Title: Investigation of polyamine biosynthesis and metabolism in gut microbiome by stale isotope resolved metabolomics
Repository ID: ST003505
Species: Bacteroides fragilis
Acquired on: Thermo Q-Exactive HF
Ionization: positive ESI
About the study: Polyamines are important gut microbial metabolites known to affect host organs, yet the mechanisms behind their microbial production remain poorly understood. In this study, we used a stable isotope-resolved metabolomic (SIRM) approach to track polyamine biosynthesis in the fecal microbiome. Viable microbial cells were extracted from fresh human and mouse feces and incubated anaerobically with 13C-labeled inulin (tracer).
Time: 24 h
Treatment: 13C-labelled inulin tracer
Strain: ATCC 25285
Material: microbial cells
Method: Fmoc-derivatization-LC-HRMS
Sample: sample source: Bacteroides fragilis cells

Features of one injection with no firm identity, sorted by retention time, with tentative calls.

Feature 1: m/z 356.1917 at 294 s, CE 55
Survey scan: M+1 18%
strong (>30%): 73.029 [C3H5O2+]
medium (5-30%): 86.097 89.060 [C4H9O2+] 91.055 [C7H7+] 199.055
weak (<5%): 70.066 81.071 84.081 99.045 123.117 133.086 145.050 [C6H9O4+] 202.108 206.154
Result: Ion formula probably C14H30NO9+.
Structure candidates for C14H26O9 [M+NH4]+, most likely first: O=C(O)CCOCCOCCOCCOCCOCCC(=O)O, p=24%; O=C(O)CCC(=O)OCCOCCOCCOCCOCCO, p=11%; other, p=65%

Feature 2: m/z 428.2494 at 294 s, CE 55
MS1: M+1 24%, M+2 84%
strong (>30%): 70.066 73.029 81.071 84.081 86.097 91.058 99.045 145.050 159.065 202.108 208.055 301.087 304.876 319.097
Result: Fragments with one fitting formula: 99.045 C5H7O2+, 86.097 C5H12N+, 84.081 C5H10N+, 81.071 C6H9+, 73.029 C3H5O2+, 70.066 C4H8N+. Often a marker: 86.097 (leucine or isoleucine immonium), 84.081 (lysine or pipecolate immonium), 70.066 (proline immonium); isomers are possible. Ranked ion formulas (unconfirmed): C18H38NO10+ (47% of fragment height). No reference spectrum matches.

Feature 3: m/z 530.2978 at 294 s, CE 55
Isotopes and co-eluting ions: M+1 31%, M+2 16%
strong (>30%): 70.066 [C4H8N+] 127.087 [C6H11N2O+]
medium (5-30%): 120.081 [C8H10N+] 155.081 [C7H11N2O2+] 304.868
weak (<5%): 71.069 86.097 160.055 229.155 256.145 277.113 305.107 344.155 410.032
Result: Tentatively CCC(C)C(NC(=O)C1CCCN1C(=O)C(Cc1ccccc1)NC(=O)C1CCCN1C(=O)CN)C(=O)O or a related isomer (C27H39N5O6, [M+H]+). Class: Polypeptides.
Structure candidates for C27H39N5O6 [M+H]+, most likely first: CC(C)CC(NC(=O)C1CCCN1C(=O)C(Cc1ccccc1)NC(=O)C1CCCN1C(=O)CN)C(=O)O, p=26%; CCC(C)C(NC(=O)C1CCCN1C(=O)C(Cc1ccccc1)NC(=O)C1CCCN1C(=O)CN)C(=O)O, p=21%; other, p=53%

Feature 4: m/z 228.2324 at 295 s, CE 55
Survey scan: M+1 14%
strong (>30%): 69.071 [C5H9+ loss of C9H21NO] 228.232 [C14H30NO+ precursor]
medium (5-30%): 55.055 [C4H7+ loss of C10H23NO] 56.966 57.071 [C4H9+ loss of C10H21NO] 62.061 [C2H8NO+ loss of C12H22] 70.066 [C4H8N+ loss of C10H22O] 83.086 [C6H11+ loss of C8H19NO] 84.960 97.102 [C7H13+ loss of C7H17NO] 109.102 [C8H13+ loss of C6H17NO] 111.117 [C8H15+ loss of C6H15NO] 149.039 155.060
Result: Ion formula probably C14H30NO+.
Structure candidates for C14H29NO [M+H]+, most likely first: Tetradecanamide, CCCCCCCCCCCCCC(N)=O, p=10%; 1-[1-(2-methylcycloheptyl)butylamino]ethanol, CCCC(NC(C)O)C1CCCCCC1C, p=5%; other, p=85%

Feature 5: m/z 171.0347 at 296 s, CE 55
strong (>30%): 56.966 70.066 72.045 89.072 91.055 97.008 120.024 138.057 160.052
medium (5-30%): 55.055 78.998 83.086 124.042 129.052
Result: Fragments with one fitting formula: 91.055 C7H7+. Often a marker: 91.055 (benzyl or tropylium); isomers are possible. No confident formula. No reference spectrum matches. The spectrum may be mixed.

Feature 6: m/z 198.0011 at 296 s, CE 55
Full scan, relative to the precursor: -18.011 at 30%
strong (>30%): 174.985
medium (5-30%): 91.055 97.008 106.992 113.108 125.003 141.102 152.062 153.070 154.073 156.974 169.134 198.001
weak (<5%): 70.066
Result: Likely calcium adduct ion: CaC5H8N3OS+.

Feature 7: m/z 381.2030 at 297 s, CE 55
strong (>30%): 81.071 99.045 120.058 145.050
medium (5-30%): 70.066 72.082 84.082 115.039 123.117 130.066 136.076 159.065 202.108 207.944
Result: Fragments with one fitting formula: 136.076 C8H10NO+, 130.066 C9H8N+, 123.117 C9H15+, 99.045 C5H7O2+, 84.082 C5H10N+, 81.071 C6H9+, 72.082 C4H10N+, 70.066 C4H8N+. Often a marker: 84.082 (lysine or pipecolate immonium), 70.066 (proline immonium); isomers are possible. No confident formula. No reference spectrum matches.

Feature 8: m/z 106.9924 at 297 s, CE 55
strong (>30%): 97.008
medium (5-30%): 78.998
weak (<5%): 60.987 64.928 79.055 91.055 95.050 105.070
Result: Likely aluminium adduct ion: AlCH4O4+.
